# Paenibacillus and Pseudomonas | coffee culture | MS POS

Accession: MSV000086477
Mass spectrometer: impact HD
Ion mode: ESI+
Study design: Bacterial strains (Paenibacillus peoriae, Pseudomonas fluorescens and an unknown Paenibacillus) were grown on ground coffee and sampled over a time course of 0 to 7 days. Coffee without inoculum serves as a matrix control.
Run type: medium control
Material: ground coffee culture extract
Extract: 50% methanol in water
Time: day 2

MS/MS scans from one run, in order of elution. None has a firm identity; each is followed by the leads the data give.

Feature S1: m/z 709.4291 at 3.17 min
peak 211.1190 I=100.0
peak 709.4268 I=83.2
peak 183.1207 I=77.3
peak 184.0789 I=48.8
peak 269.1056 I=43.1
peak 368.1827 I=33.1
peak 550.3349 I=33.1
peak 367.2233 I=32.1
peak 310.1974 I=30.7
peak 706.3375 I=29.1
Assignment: No confident match or formula.

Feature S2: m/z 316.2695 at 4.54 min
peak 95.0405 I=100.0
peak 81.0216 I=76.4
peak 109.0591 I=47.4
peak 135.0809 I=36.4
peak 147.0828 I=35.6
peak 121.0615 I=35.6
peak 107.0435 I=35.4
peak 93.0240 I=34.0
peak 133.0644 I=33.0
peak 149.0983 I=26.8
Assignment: No annotation.

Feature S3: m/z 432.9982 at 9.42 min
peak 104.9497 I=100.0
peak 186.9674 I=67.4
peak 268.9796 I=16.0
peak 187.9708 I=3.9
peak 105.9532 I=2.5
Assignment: Likely inorganic or metal-containing ion. (p = 0.80)

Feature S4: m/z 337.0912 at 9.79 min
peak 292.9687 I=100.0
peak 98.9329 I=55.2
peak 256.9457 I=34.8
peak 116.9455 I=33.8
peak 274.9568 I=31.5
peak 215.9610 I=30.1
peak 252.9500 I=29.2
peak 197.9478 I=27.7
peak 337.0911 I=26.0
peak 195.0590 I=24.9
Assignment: Likely metal adduct ion. (p = 0.56)
